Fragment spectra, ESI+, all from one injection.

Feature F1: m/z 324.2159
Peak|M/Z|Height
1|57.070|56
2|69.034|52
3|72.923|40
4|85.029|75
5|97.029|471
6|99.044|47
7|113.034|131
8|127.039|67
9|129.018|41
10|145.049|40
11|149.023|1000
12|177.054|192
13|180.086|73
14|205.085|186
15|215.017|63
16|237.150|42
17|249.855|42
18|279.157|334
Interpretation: Likely Dipentyl phthalate, CCCCCOC(=O)c1ccccc1C(=O)OCCCCC or a close isomer (C18H26O4, [M+NH4]+). tR 3.4 min.
Assigned peaks: 57.070 = C4H9+; 69.034 = C4H5O+; 85.029 = C4H5O2+; 97.029 = C5H5O2+; 99.044 = C5H7O2+; 127.039 = C6H7O3+ (loss of C12H23NO); 129.018 = C5H5O4+ (loss of C13H25N); 145.049 = C6H9O4+ (loss of C12H21N); 149.023 = C8H5O3+ (loss of C10H25NO); 177.054 = C10H9O3+ (loss of C8H21NO)
Chance of each structure for C18H26O4 [M+NH4]+: Dipentyl phthalate, CCCCCOC(=O)c1ccccc1C(=O)OCCCCC 0.28; Decyl hydrogen phthalate, CCCCCCCCCCOC(=O)c1ccccc1C(=O)O 0.03; not listed 0.69

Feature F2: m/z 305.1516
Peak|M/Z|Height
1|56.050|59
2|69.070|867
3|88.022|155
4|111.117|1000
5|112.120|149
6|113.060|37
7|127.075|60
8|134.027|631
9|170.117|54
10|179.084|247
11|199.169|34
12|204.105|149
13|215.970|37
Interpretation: Best ion formula, uncertain: C13H25N2O4S+. tR 3.4 min.
Assigned peaks: 56.050 = C3H6N+; 69.070 = C5H9+; 88.022 = C3H6NS+; 111.117 = C8H15+ (loss of C5H10N2O4S); 127.075 = C7H11O2+ (loss of C6H14N2O2S); 134.027 = C4H8NO2S+ (loss of C9H17NO2); 170.117 = C9H16NO2+ (loss of C4H9NO2S); 179.084 = C6H15N2O2S+ (loss of C7H10O2); 204.105 = C9H18NO2S+ (loss of C4H7NO2)

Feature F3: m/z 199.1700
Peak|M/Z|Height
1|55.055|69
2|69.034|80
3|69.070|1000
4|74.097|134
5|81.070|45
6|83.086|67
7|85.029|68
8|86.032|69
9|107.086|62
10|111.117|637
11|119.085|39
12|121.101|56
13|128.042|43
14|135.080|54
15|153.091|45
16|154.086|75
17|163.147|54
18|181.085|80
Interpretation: C12H23O2+; most likely C12H22O2 as [M+H]+. No structure assigned. tR 3.5 min.
Assigned peaks: 55.055 = C4H7+ (loss of C8H16O2); 69.034 = C4H5O+ (loss of C8H18O); 69.070 = C5H9+ (loss of C7H14O2); 81.070 = C6H9+ (loss of C6H14O2); 83.086 = C6H11+ (loss of C6H12O2); 85.029 = C4H5O2+ (loss of C8H18); 107.086 = C8H11+ (loss of C4H12O2); 111.117 = C8H15+ (loss of C4H8O2); 121.101 = C9H13+ (loss of C3H10O2); 163.147 = C12H19+ (loss of 2 H2O)

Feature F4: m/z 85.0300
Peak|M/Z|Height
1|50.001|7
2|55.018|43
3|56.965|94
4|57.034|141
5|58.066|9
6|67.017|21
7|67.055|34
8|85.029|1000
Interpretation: Losses from the precursor: CO to 57.034. Low-mass fragments fit 57.034 C3H5O+, 55.018 C3H3O+. No formula scored well. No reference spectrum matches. tR 3.5 min.

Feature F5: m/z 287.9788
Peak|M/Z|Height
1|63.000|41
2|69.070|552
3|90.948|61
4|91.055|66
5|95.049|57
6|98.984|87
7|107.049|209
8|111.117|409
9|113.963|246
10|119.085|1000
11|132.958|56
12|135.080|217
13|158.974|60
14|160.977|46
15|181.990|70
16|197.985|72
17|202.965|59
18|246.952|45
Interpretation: Low-mass fragments fit 69.070 C5H9+. No formula scored well. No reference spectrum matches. tR 3.5 min.

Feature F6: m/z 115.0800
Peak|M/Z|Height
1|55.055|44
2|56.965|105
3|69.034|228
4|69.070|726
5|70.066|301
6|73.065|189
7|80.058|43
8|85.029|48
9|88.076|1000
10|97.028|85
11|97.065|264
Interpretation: No formula scored well. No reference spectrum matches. tR 3.5 min.

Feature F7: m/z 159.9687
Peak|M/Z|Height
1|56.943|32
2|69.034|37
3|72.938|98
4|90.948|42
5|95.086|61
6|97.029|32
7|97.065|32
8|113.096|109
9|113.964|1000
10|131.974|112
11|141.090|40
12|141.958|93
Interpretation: Likely inorganic or metal-containing ion. tR 3.5 min.

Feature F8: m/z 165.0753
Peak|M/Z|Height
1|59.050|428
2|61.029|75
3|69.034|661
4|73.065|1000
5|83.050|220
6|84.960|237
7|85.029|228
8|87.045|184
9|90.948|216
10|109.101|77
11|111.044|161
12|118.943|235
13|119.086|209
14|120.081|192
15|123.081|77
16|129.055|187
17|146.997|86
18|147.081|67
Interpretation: Losses from the precursor: 2 H2O to 129.055, 3 H2O to 111.044. Candidate ion formulas, none certain: C6H13O5+, score 0.94. Under C6H13O5+: fragment formulas: 129.055 C6H9O3+, 111.044 C6H7O2+, 87.045 C4H7O2+, 85.029 C4H5O2+, 83.050 C5H7O+, 73.065 C4H9O+, 69.034 C4H5O+, 61.029 C2H5O2+, 59.050 C3H7O+. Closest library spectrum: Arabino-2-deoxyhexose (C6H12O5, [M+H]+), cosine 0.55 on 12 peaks; too weak to name it. tR 3.5 min.

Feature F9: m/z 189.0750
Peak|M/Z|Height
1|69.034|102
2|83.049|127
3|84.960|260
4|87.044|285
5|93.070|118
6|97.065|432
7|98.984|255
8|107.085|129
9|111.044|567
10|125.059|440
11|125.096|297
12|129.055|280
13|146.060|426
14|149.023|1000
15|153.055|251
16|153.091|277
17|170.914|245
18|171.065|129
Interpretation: C8H13O5+; most likely C8H12O5 as [M+H]+. No structure assigned. tR 3.5 min.

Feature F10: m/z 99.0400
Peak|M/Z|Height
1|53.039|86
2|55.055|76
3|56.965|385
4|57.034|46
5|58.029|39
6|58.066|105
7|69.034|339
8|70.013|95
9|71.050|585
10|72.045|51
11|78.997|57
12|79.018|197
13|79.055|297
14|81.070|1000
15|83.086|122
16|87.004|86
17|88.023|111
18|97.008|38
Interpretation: No formula scored well. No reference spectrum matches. tR 3.5 min.

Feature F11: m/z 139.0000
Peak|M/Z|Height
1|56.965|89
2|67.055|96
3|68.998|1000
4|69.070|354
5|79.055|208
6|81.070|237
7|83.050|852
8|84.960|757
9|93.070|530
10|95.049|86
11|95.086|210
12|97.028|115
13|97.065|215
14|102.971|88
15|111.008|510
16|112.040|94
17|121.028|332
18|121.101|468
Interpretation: Best ion formula, uncertain: C6H3O4+. Some main peaks are unassigned, so the spectrum may be mixed. tR 3.5 min.

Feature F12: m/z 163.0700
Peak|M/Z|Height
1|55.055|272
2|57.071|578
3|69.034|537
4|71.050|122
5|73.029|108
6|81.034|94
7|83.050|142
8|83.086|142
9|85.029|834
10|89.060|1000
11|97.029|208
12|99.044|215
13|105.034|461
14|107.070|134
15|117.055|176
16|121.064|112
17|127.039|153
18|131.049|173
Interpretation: Low-mass fragments fit 117.055 C5H9O3+, 107.070 C4H11O3+, 89.060 C4H9O2+, 85.029 C4H5O2+, 73.029 C3H5O2+. Candidate ion formulas, none certain: C5H11N2O4+, score 0.23. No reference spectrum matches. tR 3.5 min.

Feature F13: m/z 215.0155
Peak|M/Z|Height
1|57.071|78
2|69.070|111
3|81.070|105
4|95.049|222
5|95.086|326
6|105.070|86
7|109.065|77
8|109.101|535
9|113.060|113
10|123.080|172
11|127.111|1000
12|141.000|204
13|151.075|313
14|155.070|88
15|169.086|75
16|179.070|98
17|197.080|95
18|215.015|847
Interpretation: Composition C6H8NaO7+; not identified further. Another ion of the same compound would help confirm this. Some main peaks are unassigned, so the spectrum may be mixed. tR 3.6 min.

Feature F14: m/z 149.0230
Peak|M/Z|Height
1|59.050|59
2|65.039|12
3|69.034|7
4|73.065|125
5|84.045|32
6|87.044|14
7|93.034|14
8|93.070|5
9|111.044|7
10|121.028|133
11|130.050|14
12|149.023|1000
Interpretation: Composition C8H5O3+; not identified further. tR 3.6 min.

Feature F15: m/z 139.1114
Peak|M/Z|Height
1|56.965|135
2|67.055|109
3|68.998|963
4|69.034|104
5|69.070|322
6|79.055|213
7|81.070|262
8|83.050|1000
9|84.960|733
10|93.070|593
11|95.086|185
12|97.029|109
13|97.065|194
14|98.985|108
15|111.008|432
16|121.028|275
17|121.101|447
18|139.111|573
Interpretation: C9H15O+; most likely C9H14O as [M+H]+. No structure assigned. tR 3.6 min.
Assigned peaks: 67.055 = C5H7+ (loss of C4H8O); 69.034 = C4H5O+ (loss of C5H10); 69.070 = C5H9+ (loss of C4H6O); 79.055 = C6H7+ (loss of C3H8O); 81.070 = C6H9+ (loss of C3H6O); 83.050 = C5H7O+ (loss of C4H8); 93.070 = C7H9+ (loss of C2H6O); 95.086 = C7H11+ (loss of C2H4O); 97.065 = C6H9O+ (loss of C3H6); 121.101 = C9H13+ (loss of H2O); 139.111 = precursor
Chance of each structure for C9H14O [M+H]+: Isophorone, CC1=CC(=O)CC(C)(C)C1 0.04; 7-methylocta-1,6-dien-3-one, C=CC(=O)CCC=C(C)C 0.04; Trans,cis-2,6-Nonadienal, CCC=CCCC=CC=O 0.03; not listed 0.89

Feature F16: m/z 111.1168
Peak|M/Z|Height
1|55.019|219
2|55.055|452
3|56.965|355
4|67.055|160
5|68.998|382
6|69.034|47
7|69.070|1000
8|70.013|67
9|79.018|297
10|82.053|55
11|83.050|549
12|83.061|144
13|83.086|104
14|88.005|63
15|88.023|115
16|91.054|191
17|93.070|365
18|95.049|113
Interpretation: Best ion formula, uncertain: C8H15+. tR 3.6 min.

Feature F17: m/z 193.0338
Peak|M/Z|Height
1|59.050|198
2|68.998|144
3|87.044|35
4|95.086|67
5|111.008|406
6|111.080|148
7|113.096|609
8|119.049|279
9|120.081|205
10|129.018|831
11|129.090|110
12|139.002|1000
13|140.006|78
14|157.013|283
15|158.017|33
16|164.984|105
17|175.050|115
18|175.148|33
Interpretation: Losses from the precursor: 2 H2O to 157.013, 3 H2O to 139.002, CH2O2 + H2O to 129.018. Low-mass fragments fit 59.050 C3H7O+. No formula scored well. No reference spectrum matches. tR 3.6 min.

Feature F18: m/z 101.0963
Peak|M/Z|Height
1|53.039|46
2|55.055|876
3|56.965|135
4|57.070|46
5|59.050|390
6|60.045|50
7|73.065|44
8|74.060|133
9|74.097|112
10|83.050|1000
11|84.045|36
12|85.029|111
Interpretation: Composition C6H13O+; not identified further. A better scan would help confirm this. tR 3.6 min.

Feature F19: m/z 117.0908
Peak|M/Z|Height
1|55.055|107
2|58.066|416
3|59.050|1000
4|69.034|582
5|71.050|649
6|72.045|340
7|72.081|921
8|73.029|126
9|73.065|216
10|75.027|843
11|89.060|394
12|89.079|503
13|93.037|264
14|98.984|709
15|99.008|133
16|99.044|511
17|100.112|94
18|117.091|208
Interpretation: Best ion formula, uncertain: C6H13O2+. Possibly formed in the source. Some main peaks are unassigned, so the spectrum may be mixed. tR 3.6 min.

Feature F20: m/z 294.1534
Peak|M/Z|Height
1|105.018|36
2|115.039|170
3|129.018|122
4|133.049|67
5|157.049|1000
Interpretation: [M+NH4]+ of C12H20O7, probably Triethyl citrate, CCOC(=O)CC(O)(CC(=O)OCC)C(=O)OCC. tR 3.6 min.
Assigned peaks: 115.039 = C5H7O3+ (loss of C7H17NO4); 129.018 = C5H5O4+ (loss of C7H19NO3); 133.049 = C5H9O4+ (loss of C7H15NO3); 157.049 = C7H9O4+ (loss of C5H15NO3)
Chance of each structure for C12H20O7 [M+NH4]+: Triethyl citrate, CCOC(=O)CC(O)(CC(=O)OCC)C(=O)OCC 0.88; not listed 0.12

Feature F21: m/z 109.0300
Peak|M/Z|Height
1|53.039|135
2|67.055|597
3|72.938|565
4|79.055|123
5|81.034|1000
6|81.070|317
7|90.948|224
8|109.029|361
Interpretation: C6H5O2+; most likely C6H4O2 as [M+H]+. No structure assigned. tR 3.6 min.

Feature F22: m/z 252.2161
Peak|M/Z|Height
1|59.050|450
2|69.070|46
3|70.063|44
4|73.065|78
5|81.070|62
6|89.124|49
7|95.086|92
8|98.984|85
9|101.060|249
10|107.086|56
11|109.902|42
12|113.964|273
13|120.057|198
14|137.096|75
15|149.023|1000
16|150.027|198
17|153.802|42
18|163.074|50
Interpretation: No formula scored well. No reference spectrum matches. tR 3.7 min.

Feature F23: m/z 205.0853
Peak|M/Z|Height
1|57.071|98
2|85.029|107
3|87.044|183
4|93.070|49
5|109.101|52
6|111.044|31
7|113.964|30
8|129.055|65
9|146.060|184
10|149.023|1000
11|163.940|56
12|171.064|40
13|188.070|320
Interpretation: Best ion formula, uncertain: C12H13O3+. A better scan would help confirm this. tR 3.7 min.
Assigned peaks: 57.071 = C4H9+ (loss of C8H4O3); 85.029 = C4H5O2+ (loss of C8H8O); 87.044 = C4H7O2+ (loss of C8H6O); 93.070 = C7H9+ (loss of C5H4O3); 129.055 = C6H9O3+ (loss of C6H4); 149.023 = C8H5O3+ (loss of C4H8)

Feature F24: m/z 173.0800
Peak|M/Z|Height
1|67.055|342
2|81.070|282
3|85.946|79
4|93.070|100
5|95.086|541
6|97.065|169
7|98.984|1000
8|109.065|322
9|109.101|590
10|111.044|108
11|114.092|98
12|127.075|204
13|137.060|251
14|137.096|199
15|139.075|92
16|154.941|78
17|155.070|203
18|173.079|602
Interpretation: Losses from the precursor: H2O to 155.070, 2 H2O to 137.060, CH2O2 to 127.075, CH2O2 + H2O to 109.065. Low-mass fragments fit 111.044 C6H7O2+, 109.065 C7H9O+, 97.065 C6H9O+, 95.086 C7H11+, 93.070 C7H9+, 81.070 C6H9+, 67.055 C5H7+. No formula scored well. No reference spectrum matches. tR 3.7 min.

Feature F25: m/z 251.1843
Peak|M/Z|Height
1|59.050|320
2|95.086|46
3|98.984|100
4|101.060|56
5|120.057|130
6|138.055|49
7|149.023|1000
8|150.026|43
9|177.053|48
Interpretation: Best ion formula, uncertain: C12H27O5+. This spectrum alone may not be enough to confirm it. Some main peaks are unassigned, so the spectrum may be mixed. tR 3.7 min.

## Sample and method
Listed for the study as a whole: Bacteria, Fungi
Mass spectrometer: Q Exactive Plus
Sample metadata: material: building material coupon swab; setting: high humidity chamber (94% relative humidity)
Study: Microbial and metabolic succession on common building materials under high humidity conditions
